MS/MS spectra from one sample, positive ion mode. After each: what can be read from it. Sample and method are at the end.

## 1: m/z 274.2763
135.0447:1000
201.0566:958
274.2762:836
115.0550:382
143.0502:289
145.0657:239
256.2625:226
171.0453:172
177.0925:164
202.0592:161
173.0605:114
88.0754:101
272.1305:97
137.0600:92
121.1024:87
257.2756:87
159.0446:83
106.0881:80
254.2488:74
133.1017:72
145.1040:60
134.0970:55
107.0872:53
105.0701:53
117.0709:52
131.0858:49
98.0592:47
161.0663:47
Ion formula C16H36NO2+; adduct and structure open. Retention time: 4.6 min.

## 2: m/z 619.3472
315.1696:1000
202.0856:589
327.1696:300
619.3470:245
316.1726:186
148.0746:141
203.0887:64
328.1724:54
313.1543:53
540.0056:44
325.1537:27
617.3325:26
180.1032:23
[M+Na]+ of C33H48N4O6, probably Stercobilinogen, CCC1C(=O)NC(Cc2[nH]c(Cc3[nH]c(CC4NC(=O)C(C)C4CC)c(C)c3CCC(=O)O)c(CCC(=O)O)c2C)C1C. Retention time: 4.6 min.
Peak assignments: 148.0746 C7H11NNaO+ | 619.3470 precursor
Ranked candidates for C33H48N4O6 [M+Na]+: Stercobilinogen, CCC1C(=O)NC(Cc2[nH]c(Cc3[nH]c(CC4NC(=O)C(C)C4CC)c(C)c3CCC(=O)O)c(CCC(=O)O)c2C)C1C, p=76% | none of these, p=24%

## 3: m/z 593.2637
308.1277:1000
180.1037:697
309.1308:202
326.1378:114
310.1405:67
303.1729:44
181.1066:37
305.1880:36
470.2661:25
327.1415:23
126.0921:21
[2M+Na]+ of C17H19NO3, probably Piperine, O=C(C=CC=Cc1ccc2c(c1)OCO2)N1CCCCC1. This ion alone may not settle the call. Retention time: 4.7 min.
Peak assignments: 180.1037 C10H14NO2+

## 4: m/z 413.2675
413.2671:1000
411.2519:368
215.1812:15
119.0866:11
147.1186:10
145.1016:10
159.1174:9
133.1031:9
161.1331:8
Best ion formula, uncertain: C26H37O4+. This scan alone may not settle the call. Retention time: 4.9 min.

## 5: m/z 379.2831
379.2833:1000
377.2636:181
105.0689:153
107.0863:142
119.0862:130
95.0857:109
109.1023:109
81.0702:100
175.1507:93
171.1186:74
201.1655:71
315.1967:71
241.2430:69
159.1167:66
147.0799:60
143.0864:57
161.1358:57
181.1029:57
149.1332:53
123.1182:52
C23H39O4+; most likely C23H38O4 as [M+H]+. No structure assigned. This scan alone may not settle the call. Retention time: 5.0 min.
Peak assignments: 81.0702 C6H9+ | 95.0857 C7H11+ | 105.0689 C8H9+ | 107.0863 C8H11+ | 109.1023 C8H13+ | 119.0862 C9H11+ | 123.1182 C9H15+ | 143.0864 C11H11+ | 147.0799 C10H11O+ | 149.1332 C11H17+ | 159.1167 C12H15+ | 171.1186 C13H15+ | 175.1507 C13H19+ | 181.1029 C14H13+ loss of C9H26O4 | 201.1655 C15H21+ loss of C8H18O4 | 379.2833 precursor
Ranked candidates for C23H38O4 [M+H]+: Trimoprostil, CCCCC(C)(C)C(O)C=CC1C(C)CC(=O)C1CC=CCCCC(=O)O, p=18% | Meteneprost, C=C1CC(O)C(C=CC(O)C(C)(C)CCCC)C1CC=CCCCC(=O)O, p=6% | CCCOC(=O)C1C(C)=CCC2C1(C)CCC1C(C)(C)C(O)C(O)CC12C, p=3% | none of these, p=73%

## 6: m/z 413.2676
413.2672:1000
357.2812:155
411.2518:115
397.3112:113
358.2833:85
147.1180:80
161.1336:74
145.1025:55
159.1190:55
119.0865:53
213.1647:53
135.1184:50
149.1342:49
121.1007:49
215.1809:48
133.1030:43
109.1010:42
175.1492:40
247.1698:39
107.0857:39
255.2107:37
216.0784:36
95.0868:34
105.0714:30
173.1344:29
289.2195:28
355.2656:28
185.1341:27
Best ion formula, uncertain: C24H38NaO4+. Retention time: 5.2 min.
Peak assignments: 95.0868 C7H11+ | 105.0714 C8H9+ | 119.0865 C9H11+ | 133.1030 C10H13+ | 135.1184 C10H15+ | 145.1025 C11H13+ | 147.1180 C11H15+ | 149.1342 C11H17+ | 159.1190 C12H15+ | 161.1336 C12H17+ | 173.1344 C13H17+ | 175.1492 C13H19+ | 185.1341 C14H17+ | 289.2195 C19H29O2+ loss of C5H9NaO2 | 413.2672 precursor
Ranked candidates for C24H38O4 [M+Na]+: Apocholic acid, CC(CCC(=O)O)C1CCC2=C3CCC4CC(O)CCC4(C)C3CC(O)C21C, p=35% | none of these, p=65%

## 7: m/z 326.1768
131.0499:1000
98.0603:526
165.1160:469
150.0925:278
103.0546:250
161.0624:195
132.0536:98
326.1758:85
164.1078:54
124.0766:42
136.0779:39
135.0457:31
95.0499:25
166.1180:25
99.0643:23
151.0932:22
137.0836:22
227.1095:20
[M+H]+ of C20H23NO3, probably O=C(C=CC=CCCC=Cc1ccc2c(c1)OCO2)N1CCCC1. Class: Benzodioxoles. Retention time: 5.2 min.
Peak assignments: 98.0603 C5H8NO+ | 103.0546 C8H7+ | 124.0766 C7H10NO+ | 131.0499 C9H7O+ loss of C11H17NO2 | 150.0925 C9H12NO+ loss of C11H12O2 | 161.0624 C10H9O2+ loss of C10H15NO | 164.1078 C10H14NO+ loss of C10H10O2 | 326.1758 precursor
Ranked candidates for C20H23NO3 [M+H]+: O=C(C=CC=CCCC=Cc1ccc2c(c1)OCO2)N1CCCC1, p=70% | none of these, p=30%

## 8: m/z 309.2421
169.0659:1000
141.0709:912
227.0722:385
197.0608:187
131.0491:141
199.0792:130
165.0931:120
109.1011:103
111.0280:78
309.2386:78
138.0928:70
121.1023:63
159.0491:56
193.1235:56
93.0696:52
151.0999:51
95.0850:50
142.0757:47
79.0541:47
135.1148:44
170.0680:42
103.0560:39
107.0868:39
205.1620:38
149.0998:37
Best ion formula, uncertain: C19H33O3+. This scan alone may not settle the call. Retention time: 5.5 min.

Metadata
Species: Homo sapiens
MS platform: maXis
Method: positive polarity, maXis Q-TOF
Material: homogenized human fecal material
Title: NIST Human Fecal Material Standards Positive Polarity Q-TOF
